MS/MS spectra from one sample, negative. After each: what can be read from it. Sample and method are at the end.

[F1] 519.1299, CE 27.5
**dominant (40-100%)** 207.0300 [C10H7O5-] 222.0534 [C11H10O5-•] 237.0770 [C12H13O5-]
**intermediate (10-40%)** 179.0353 [C9H7O4-] 239.0351 267.0299 282.0536 [C16H10O5-•]
**minor (0-10%)** 147.0089 195.0456 211.0402 [C13H7O3-] 223.0383 224.0483 238.0807 268.0375 283.0610 [C16H11O5-]
C28H23O10-; most likely C28H24O10 as [M-H]-. No structure assigned.

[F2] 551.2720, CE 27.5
**dominant (40-100%)** 59.0139 [C2H3O2-] 507.2805 [C24H43O11-]
**intermediate (10-40%)** 71.0139 [C3H3O2-] 85.0296 [C4H5O2-] 89.0248 [C3H5O3-] 101.0245 [C4H5O3-]
**minor (0-10%)** 57.0343 60.0172 61.9883 73.0296 [C3H5O2-] 75.0087 [C2H3O3-] 83.0139 87.0086 [C3H3O3-] 88.9877 95.0138 96.9602 113.0245 [C5H5O3-] 119.0353 124.0771 131.0358 135.0298 [C4H7O5-] 136.0768 149.0454 [C5H9O5-] 187.0979 [C9H15O4-] 209.1544 215.1290 253.1443 [C14H21O4-] 257.1291 301.1189 315.0866 347.1851 373.2567 433.2042 489.2704 491.3214 508.2844
C25H43O13-; most likely C25H44O13 as [M-H]-. No structure assigned.

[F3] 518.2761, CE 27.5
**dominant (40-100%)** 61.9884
Best ion formula, uncertain: C28H40NO8-.

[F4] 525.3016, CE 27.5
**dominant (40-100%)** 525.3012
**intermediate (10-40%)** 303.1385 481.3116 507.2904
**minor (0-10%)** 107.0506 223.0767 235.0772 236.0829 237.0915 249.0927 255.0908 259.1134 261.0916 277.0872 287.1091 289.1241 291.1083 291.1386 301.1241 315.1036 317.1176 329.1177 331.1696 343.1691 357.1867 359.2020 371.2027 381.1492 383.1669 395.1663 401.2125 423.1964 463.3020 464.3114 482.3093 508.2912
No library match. No formula scored well. Neutral losses: H2O to 507.2904, CO2 to 481.3116. By mass alone: 107.0506 C7H7O-.

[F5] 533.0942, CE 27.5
**dominant (40-100%)** 284.0328 [C15H8O6-•] 285.0405 [C15H9O6-] 489.1040 [C23H21O12-]
**intermediate (10-40%)** 59.0139 [C2H3O2-]
**minor (0-10%)** 57.0345 [C3H5O-] 69.9464 71.0138 89.0245 99.0453 [C5H7O2-] 101.0244 [C4H5O3-] 107.0141 113.0247 125.0246 133.0293 151.0038 199.0397 227.0349 256.0375 286.0432 389.2178 490.1065
Tentatively UNII-Y21Y84KXUM, O=C(O)CC(=O)OCC1OC(Oc2c(-c3ccc(O)cc3)oc3cc(O)cc(O)c3c2=O)C(O)C(O)C1O or a related isomer (C24H22O14, [M-H]-). Likely class: Flavonoids.
Chance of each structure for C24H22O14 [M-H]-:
UNII-Y21Y84KXUM, O=C(O)CC(=O)OCC1OC(Oc2c(-c3ccc(O)cc3)oc3cc(O)cc(O)c3c2=O)C(O)C(O)C1O: 0.35
O=C(O)CC(=O)OC1C(CO)OC(Oc2c(-c3ccc(O)cc3)oc3cc(O)cc(O)c3c2=O)C(O)C1O: 0.08
O=C(O)CC(=O)OC1C(O)C(CO)OC(Oc2c(-c3ccc(O)cc3)oc3cc(O)cc(O)c3c2=O)C1O: 0.07
not listed: 0.50

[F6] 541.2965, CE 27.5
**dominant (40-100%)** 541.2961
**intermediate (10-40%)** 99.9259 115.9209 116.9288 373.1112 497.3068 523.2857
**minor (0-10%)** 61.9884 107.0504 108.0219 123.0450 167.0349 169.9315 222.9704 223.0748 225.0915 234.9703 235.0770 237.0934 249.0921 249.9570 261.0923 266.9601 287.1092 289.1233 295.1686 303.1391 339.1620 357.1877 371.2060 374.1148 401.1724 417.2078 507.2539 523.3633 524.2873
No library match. No formula scored well. Neutral losses: H2O to 523.2857, CO2 to 497.3068. By mass alone: 167.0349 C8H7O4-, 123.0450 C7H7O2-.

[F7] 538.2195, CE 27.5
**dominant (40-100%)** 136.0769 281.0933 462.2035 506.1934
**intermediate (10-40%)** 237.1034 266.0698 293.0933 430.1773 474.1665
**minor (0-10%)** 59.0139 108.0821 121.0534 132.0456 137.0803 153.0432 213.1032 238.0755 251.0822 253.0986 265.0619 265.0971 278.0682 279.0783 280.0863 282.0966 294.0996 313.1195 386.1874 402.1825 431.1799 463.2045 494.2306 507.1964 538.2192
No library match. Formula candidates: C28H32N3O8- 0.50. The first would be C28H33N3O8 as [M-H]-. If C28H32N3O8-: main product ions: 506.1934 C27H28N3O7-, 494.2306 C27H32N3O6-, 474.1665 C26H24N3O6-, 462.2035 C26H28N3O5-, 430.1773 C25H24N3O4-, 386.1874 C24H24N3O2-, 313.1195 C17H17N2O4-, 293.0933 C17H13N2O3-, 281.0933 C16H13N2O3-, 278.0682 C13H12NO6-, 265.0619 C15H9N2O3-, 253.0986 C15H13N2O2-, 251.0822 C15H11N2O2-, 237.1034 C15H13N2O-, 136.0769 C8H10NO-, 108.0821 C7H10N-. Neutral losses: CH4O to 506.1934.

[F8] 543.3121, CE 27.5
**dominant (40-100%)** 543.3120 [C35H43O5- precursor]
**minor (0-10%)** 107.0502 [C7H7O-] 119.0503 [C8H7O-] 121.0300 [C7H5O2-] 135.0445 [C8H7O2-] 147.0453 [C9H7O2-] 177.1279 [C12H17O-] 201.0911 211.0764 [C14H11O2-] 225.0926 [C15H13O2-] 227.1082 [C15H15O2-] 235.0760 [C16H11O2-] 237.0922 [C16H13O2-] 239.1079 [C16H15O2-] 249.0916 [C17H13O2-] 251.1084 [C17H15O2-] 266.1680 [C19H22O-•] 267.0654 277.1239 [C19H17O2-] 279.1396 [C19H19O2-] 291.1388 [C20H19O2-] 295.1719 309.1871 [C21H25O2-] 317.1540 349.2183 [C24H29O2-] 361.2181 [C25H29O2-] 385.2180 [C27H29O2-] 399.2333 [C28H31O2-] 421.2741 423.2552 [C27H35O4-] 439.2623 441.2791 481.3117 [C34H41O2-] 499.3217 [C34H43O3-] 525.3005 [C35H41O4-] 526.3062
Best ion formula, uncertain: C35H43O5-.

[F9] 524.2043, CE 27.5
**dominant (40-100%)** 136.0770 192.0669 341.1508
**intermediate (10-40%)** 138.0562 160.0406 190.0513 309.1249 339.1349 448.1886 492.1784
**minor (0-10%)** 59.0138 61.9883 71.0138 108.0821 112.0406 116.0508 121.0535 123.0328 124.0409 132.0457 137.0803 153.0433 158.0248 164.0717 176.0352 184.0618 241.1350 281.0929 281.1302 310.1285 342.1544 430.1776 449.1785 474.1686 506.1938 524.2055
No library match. Formula candidates: C27H30N3O8- 0.80. The first would be C27H31N3O8 as [M-H]-. If C27H30N3O8-: peaks explained: 492.1784 C26H26N3O7-, 448.1886 C25H26N3O5-, 341.1508 C19H21N2O4-, 339.1349 C19H19N2O4-, 309.1249 C18H17N2O3-, 192.0669 C10H10NO3-, 190.0513 C10H8NO3-, 176.0352 C9H6NO3-, 160.0406 C9H6NO2-, 138.0562 C7H8NO2-, 136.0770 C8H10NO-, 132.0457 C8H6NO-, 116.0508 C8H6N-, 59.0138 C2H3O2-. Neutral losses: CH4O to 492.1784.

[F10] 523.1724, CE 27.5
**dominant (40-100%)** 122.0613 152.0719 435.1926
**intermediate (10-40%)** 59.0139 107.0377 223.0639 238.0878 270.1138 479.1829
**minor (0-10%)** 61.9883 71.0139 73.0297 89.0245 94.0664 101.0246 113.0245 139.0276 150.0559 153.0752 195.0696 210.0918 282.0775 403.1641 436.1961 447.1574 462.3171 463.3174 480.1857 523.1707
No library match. Formula candidates: C27H27N2O9- 0.67. The first would be C27H28N2O9 as [M-H]-. If C27H27N2O9-: main product ions: 479.1829 C26H27N2O7-, 435.1926 C25H27N2O5-, 282.0775 C16H12NO4-, 270.1138 C16H16NO3-, 238.0878 C15H12NO2-, 210.0918 C14H12NO-, 152.0719 C8H10NO2-, 122.0613 C7H8NO-, 71.0139 C3H3O2-, 59.0139 C2H3O2-. Neutral losses: CO2 to 479.1829.

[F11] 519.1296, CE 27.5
**dominant (40-100%)** 207.0300 [C10H7O5-] 222.0534 [C11H10O5-•] 237.0769 [C12H13O5-]
**intermediate (10-40%)** 179.0351 [C9H7O4-] 239.0352 267.0299 282.0534 [C16H10O5-•] 283.0606 [C16H11O5-]
**minor (0-10%)** 59.0139 [C2H3O2-] 61.9884 71.0138 96.9602 132.0218 147.0089 183.0453 195.0457 208.0330 211.0404 [C13H7O3-] 223.0401 223.0584 224.0477 238.0805 268.0380
C28H23O10-; most likely C28H24O10 as [M-H]-. No structure assigned.

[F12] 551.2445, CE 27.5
**dominant (40-100%)** 347.2018 [C24H27O2-] 373.2175 [C26H29O2-]
**intermediate (10-40%)** 167.0350 [C8H7O4-] 223.0766 [C15H11O2-] 235.0770 [C16H11O2-] 249.0922 [C17H13O2-] 315.1240 [C18H19O5-] 533.2325 [C35H33O5-] 551.2396 [C35H35O6- precursor]
**minor (0-10%)** 59.0137 [C2H3O2-] 108.0219 123.0452 [C7H7O2-] 148.0167 159.0450 160.8422 173.0617 191.0352 [C10H7O4-] 209.0605 [C14H9O2-] 211.0773 213.0921 224.0828 225.0920 [C15H13O2-] 226.0991 236.0841 237.0921 [C16H13O2-] 241.1228 [C16H17O2-] 250.0990 253.1241 261.0917 [C18H13O2-] 289.1227 303.1384 348.2047 359.2031 [C25H27O2-] 374.2204 509.2317 533.3019
C35H35O6-; most likely C35H36O6 as [M-H]-. No structure assigned.

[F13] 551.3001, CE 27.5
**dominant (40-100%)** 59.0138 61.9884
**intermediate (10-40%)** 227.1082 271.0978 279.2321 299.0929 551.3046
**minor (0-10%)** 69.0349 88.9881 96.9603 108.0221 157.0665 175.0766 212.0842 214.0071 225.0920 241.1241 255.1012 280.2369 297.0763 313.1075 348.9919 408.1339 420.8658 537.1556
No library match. No formula scored well. By mass alone: 69.0349 C4H5O-, 59.0138 C2H3O2-.

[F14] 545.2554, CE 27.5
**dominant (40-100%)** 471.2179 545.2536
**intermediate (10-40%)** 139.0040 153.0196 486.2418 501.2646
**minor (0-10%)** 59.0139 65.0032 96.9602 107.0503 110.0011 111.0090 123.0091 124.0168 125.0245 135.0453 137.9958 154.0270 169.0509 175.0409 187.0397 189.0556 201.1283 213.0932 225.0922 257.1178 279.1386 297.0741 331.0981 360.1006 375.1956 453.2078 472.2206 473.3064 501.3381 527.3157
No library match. Formula candidates: C33H37O7- 0.70. The first would be C33H38O7 as [M-H]-. If C33H37O7-: assigned ions: 501.2646 C32H37O5-, 471.2179 C30H31O5-, 453.2078 C30H29O4-, 279.1386 C19H19O2-, 257.1178 C16H17O3-, 225.0922 C15H13O2-, 213.0932 C14H13O2-, 201.1283 C14H17O-, 169.0509 C8H9O4-, 153.0196 C7H5O4-, 135.0453 C8H7O2-, 125.0245 C6H5O3-, 111.0090 C5H3O3-, 107.0503 C7H7O-, 65.0032 C4HO-, 59.0139 C2H3O2-.

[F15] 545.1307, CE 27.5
**dominant (40-100%)** 59.0139 [C2H3O2-] 281.0457 [C16H9O5-]
**intermediate (10-40%)** 253.0508 [C15H9O4-] 485.3135
**minor (0-10%)** 71.0139 [C3H3O2-] 85.0297 89.0246 [C3H5O3-] 96.9603 101.0245 [C4H5O3-] 113.0246 125.0245 149.0456 213.0919 225.0553 251.0345 252.0423 282.0489 341.2697 503.3236 507.1867
C26H25O13-; most likely C26H26O13 as [M-H]-. No structure assigned.

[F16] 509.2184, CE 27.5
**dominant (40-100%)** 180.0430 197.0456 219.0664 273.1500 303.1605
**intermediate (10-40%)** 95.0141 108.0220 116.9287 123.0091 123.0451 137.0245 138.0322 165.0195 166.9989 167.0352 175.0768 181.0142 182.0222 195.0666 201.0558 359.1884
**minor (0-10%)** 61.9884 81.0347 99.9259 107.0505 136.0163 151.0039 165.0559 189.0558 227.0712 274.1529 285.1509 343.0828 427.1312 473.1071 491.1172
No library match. Formula candidates: C29H33O8- 0.89. The first would be C29H34O8 as [M-H]-. If C29H33O8-: main product ions: 343.0828 C18H15O7-, 303.1605 C18H23O4-, 285.1509 C18H21O3-, 273.1500 C17H21O3-, 227.0712 C14H11O3-, 219.0664 C12H11O4-, 201.0558 C12H9O3-, 197.0456 C9H9O5-, 195.0666 C10H11O4-, 189.0558 C11H9O3-, 181.0142 C8H5O5-, 175.0768 C11H11O2-, 167.0352 C8H7O4-, 165.0559 C9H9O3-, 165.0195 C8H5O4-, 137.0245 C7H5O3-, 123.0451 C7H7O2-, 107.0505 C7H7O-, 95.0141 C5H3O2-, 81.0347 C5H5O-.

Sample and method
Source given for the study: Amorpha fruticosa
MS platform: Q Exactive
Project: Reference metabolome of Amorpha fruticosa, several tissues, redundant spectra removed
